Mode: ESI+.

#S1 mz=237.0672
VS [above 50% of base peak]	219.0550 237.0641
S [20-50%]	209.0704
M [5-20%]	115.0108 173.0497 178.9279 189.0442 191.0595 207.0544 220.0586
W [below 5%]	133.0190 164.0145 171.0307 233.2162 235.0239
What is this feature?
Likely formula C14H8N2O2 ([M+H]+, ion C14H9N2O2+). A better scan would help confirm this. Estimated probability 0.76. It comes off at 47 s.
Ranked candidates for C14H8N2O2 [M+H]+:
20% O=c1[nH]c2cc3c4c(cccc4c2[nH]c1=O)C=C3
8% O=c1ccc2nc(O)cc3c4ccccc4n1c23
6% O=c1cccc(C#CC#Cc2cccc(=O)[nH]2)[nH]1
66% none of these
Peak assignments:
m/z 237.0641 C14H9N2O2+ precursor
m/z 209.0704 C13H9N2O+ loss of CO
m/z 207.0544 C13H7N2O+ loss of CH2O
m/z 191.0595 C13H7N2+ loss of CH2O2

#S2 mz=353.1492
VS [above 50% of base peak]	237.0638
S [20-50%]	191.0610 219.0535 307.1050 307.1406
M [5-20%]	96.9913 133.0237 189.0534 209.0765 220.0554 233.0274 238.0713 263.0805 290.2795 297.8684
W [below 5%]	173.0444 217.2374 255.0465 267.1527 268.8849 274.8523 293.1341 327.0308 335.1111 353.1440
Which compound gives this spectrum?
Ion formula probably C20H21N2O4+. Estimated probability 0.71. It comes off at 47 s.
Peak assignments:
m/z 307.1050 C18H15N2O3+ loss of C2H6O
m/z 263.0805 C16H11N2O2+ loss of C4H10O2
m/z 237.0638 C14H9N2O2+ loss of C6H12O2
m/z 191.0610 C13H7N2+ loss of C7H14O4
m/z 189.0534 C11H9O3+ loss of C9H12N2O
m/z 133.0237 C3H5N2O4+
m/z 96.9913 C4HO3+

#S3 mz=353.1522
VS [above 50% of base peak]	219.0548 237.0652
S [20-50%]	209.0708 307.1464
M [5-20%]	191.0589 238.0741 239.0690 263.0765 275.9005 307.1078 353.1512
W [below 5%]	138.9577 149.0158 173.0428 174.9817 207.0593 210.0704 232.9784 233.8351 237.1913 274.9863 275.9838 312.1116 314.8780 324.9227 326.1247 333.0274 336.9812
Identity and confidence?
Ion formula probably C20H21N2O4+. Estimated probability 0.71. It comes off at 48 s.
Peak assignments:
m/z 353.1512 C20H21N2O4+ precursor
m/z 307.1464 C19H19N2O2+ loss of CH2O2
m/z 307.1078 C18H15N2O3+ loss of C2H6O
m/z 237.0652 C14H9N2O2+ loss of C6H12O2
m/z 209.0708 C13H9N2O+ loss of C7H12O3
m/z 191.0589 C13H7N2+ loss of C7H14O4

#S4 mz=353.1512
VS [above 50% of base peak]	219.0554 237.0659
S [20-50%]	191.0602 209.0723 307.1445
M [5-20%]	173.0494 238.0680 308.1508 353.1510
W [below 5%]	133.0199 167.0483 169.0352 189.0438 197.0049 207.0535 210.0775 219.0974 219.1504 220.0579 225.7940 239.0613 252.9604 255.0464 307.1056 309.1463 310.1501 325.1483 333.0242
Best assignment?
Ion formula probably C20H21N2O4+. Estimated probability 0.71. It comes off at 49 s.
Peak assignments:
m/z 353.1510 C20H21N2O4+ precursor
m/z 307.1445 C19H19N2O2+ loss of CH2O2
m/z 237.0659 C14H9N2O2+ loss of C6H12O2
m/z 209.0723 C13H9N2O+ loss of C7H12O3
m/z 191.0602 C13H7N2+ loss of C7H14O4

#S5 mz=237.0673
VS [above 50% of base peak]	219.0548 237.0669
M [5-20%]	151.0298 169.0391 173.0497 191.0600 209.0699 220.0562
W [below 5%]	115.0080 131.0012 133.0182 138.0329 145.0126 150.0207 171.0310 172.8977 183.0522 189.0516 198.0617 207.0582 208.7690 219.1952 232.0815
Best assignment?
Likely formula C14H8N2O2 ([M+H]+, ion C14H9N2O2+). A better scan would help confirm this. Estimated probability 0.82. It comes off at 50 s.
Ranked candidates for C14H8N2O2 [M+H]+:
22% O=c1[nH]c2cc3c4c(cccc4c2[nH]c1=O)C=C3
9% O=c1ccc2nc(O)cc3c4ccccc4n1c23
7% O=c1cccc(C#CC#Cc2cccc(=O)[nH]2)[nH]1
62% none of these
Peak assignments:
m/z 237.0669 C14H9N2O2+ precursor
m/z 209.0699 C13H9N2O+ loss of CO
m/z 191.0600 C13H7N2+ loss of CH2O2

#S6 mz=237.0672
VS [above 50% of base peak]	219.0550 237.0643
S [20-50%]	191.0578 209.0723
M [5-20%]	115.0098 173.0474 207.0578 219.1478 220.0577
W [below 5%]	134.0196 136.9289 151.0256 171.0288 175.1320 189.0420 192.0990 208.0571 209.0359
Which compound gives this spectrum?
Likely formula C14H8N2O2 ([M+H]+, ion C14H9N2O2+). A better scan would help confirm this. Estimated probability 0.85. It comes off at 51 s.
Ranked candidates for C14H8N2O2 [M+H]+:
22% O=c1[nH]c2cc3c4c(cccc4c2[nH]c1=O)C=C3
9% O=c1ccc2nc(O)cc3c4ccccc4n1c23
7% O=c1cccc(C#CC#Cc2cccc(=O)[nH]2)[nH]1
62% none of these
Peak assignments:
m/z 237.0643 C14H9N2O2+ precursor
m/z 209.0723 C13H9N2O+ loss of CO
m/z 207.0578 C13H7N2O+ loss of CH2O

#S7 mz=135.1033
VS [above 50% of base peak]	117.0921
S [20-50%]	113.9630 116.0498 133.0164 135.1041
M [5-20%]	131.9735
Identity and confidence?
Likely formula C6H14O3 ([M+H]+, ion C6H15O3+). A better scan would help confirm this. Estimated probability 0.92. It comes off at 51 s.
Ranked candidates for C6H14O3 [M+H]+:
20% Trimethylolpropane, CCC(CO)(CO)CO
5% 1,1'-oxydi-2-propanol, CC(O)COCC(C)O
3% 3-methylpentane-1,2,4-triol, CC(O)C(C)C(O)CO
72% none of these
Peak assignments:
m/z 117.0921 C6H13O2+ loss of H2O

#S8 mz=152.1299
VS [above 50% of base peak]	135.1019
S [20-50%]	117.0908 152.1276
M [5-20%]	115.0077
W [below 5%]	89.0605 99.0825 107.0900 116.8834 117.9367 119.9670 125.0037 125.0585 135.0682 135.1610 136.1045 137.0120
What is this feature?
Likely formula C6H14O3 ([M+NH4]+, ion C6H18NO3+). A better scan would help confirm this. Estimated probability 0.86. It comes off at 53 s.
Ranked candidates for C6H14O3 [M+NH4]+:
22% 2-(2-Ethoxyethoxy)ethanol, CCOCCOCCO
5% 1,1'-oxydi-2-propanol, CC(O)COCC(C)O
4% 3-(3-hydroxypropoxy)propan-1-ol, OCCCOCCCO
69% none of these
Peak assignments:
m/z 152.1276 C6H18NO3+ precursor
m/z 135.1019 C6H15O3+ loss of NH3
m/z 117.0908 C6H13O2+ loss of H2O + NH3

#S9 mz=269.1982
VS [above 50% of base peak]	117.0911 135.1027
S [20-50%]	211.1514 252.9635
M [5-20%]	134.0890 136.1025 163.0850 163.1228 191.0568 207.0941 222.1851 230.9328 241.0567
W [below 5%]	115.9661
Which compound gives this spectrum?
Ion formula C12H29O6+; adduct and structure open. A better scan would help confirm this. Estimated probability 0.91. It comes off at 54 s.
Peak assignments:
m/z 135.1027 C6H15O3+ loss of C6H14O3
m/z 117.0911 C6H13O2+ loss of C6H16O4

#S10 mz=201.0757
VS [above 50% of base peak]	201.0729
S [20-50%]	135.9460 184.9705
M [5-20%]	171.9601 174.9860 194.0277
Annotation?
Likely inorganic or metal-containing ion. A better scan would help confirm this. Estimated probability 0.78. It comes off at 54 s.

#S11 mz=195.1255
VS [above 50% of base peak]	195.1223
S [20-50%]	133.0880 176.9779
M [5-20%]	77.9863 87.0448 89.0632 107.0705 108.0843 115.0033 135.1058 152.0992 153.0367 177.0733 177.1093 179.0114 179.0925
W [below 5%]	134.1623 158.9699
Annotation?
Mass differences fit C2H4O2 to 135.1058. No formula scored well. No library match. It comes off at 55 s.

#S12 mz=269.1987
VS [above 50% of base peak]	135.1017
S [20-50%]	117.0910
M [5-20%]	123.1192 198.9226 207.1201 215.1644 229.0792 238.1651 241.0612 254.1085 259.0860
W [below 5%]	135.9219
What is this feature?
Ion formula C12H29O6+; adduct and structure open. A better scan would help confirm this. Estimated probability 0.90. It comes off at 55 s.
Peak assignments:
m/z 215.1644 C12H23O3+ loss of 3 H2O
m/z 135.1017 C6H15O3+ loss of C6H14O3
m/z 117.0910 C6H13O2+ loss of C6H16O4

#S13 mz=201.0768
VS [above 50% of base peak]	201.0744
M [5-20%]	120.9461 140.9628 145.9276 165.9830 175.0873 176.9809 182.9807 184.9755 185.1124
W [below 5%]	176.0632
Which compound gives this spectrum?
Likely inorganic or metal-containing ion. A better scan would help confirm this. Estimated probability 0.76. It comes off at 55 s.

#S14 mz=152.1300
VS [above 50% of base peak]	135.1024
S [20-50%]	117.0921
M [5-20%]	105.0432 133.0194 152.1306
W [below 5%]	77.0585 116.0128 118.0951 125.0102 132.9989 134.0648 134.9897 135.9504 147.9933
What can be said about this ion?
Likely formula C6H14O3 ([M+NH4]+, ion C6H18NO3+). A better scan would help confirm this. Estimated probability 0.86. It comes off at 56 s.
Ranked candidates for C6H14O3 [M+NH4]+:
22% 2-(2-Ethoxyethoxy)ethanol, CCOCCOCCO
5% 1,1'-oxydi-2-propanol, CC(O)COCC(C)O
4% 3-(3-hydroxypropoxy)propan-1-ol, OCCCOCCCO
69% none of these
Peak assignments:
m/z 135.1024 C6H15O3+ loss of NH3
m/z 117.0921 C6H13O2+ loss of H2O + NH3

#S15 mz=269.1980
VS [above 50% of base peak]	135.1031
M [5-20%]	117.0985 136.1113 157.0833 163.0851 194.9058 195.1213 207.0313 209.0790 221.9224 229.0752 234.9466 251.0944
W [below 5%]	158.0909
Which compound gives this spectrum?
Ion formula C12H29O6+; adduct and structure open. A better scan would help confirm this. Estimated probability 0.93. It comes off at 57 s.
Peak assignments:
m/z 195.1213 C8H19O5+ loss of C4H10O
m/z 135.1031 C6H15O3+ loss of C6H14O3

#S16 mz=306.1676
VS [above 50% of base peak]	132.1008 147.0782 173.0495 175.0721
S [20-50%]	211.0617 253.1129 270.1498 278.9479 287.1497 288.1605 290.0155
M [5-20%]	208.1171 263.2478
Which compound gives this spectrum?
Likely formula C12H23N3O6 ([M+H]+, ion C12H24N3O6+). Likely class: Polypeptides. A better scan would help confirm this. Estimated probability 0.91. It comes off at 57 s.
Ranked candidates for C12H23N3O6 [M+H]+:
14% Ser-Ser-Leu, CC(C)CC(NC(=O)C(CO)NC(=O)C(N)CO)C(=O)O
11% Ser-Ser-Ile, CCC(C)C(NC(=O)C(CO)NC(=O)C(N)CO)C(=O)O
75% none of these
Peak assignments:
m/z 208.1171 C8H18NO5+ loss of C4H6N2O
m/z 175.0721 C6H11N2O4+ loss of C6H13NO2
m/z 147.0782 C5H11N2O3+ loss of C7H13NO3
m/z 132.1008 C6H14NO2+ loss of C6H10N2O4

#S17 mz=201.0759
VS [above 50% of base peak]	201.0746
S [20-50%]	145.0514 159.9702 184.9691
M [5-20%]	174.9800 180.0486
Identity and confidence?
Likely inorganic or metal-containing ion. A better scan would help confirm this. Estimated probability 0.78. It comes off at 58 s.

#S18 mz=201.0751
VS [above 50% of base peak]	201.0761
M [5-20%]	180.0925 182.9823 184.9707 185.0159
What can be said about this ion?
Likely inorganic or metal-containing ion. A better scan would help confirm this. Estimated probability 0.78. It comes off at 60 s.

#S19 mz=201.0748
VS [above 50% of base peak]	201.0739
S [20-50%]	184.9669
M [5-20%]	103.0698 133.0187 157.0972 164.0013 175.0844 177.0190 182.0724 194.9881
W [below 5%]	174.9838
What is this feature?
Likely inorganic or metal-containing ion. A better scan would help confirm this. Estimated probability 0.76. It comes off at 60 s.

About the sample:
Organism: Homo sapiens
Acquired on: maXis
Clinical group: healthy
Material: facial skin swab
Extract: ethanol-water 1:1
Method: C18 reverse phase, ESI positive, maXis
Title: Shiseido skin samples
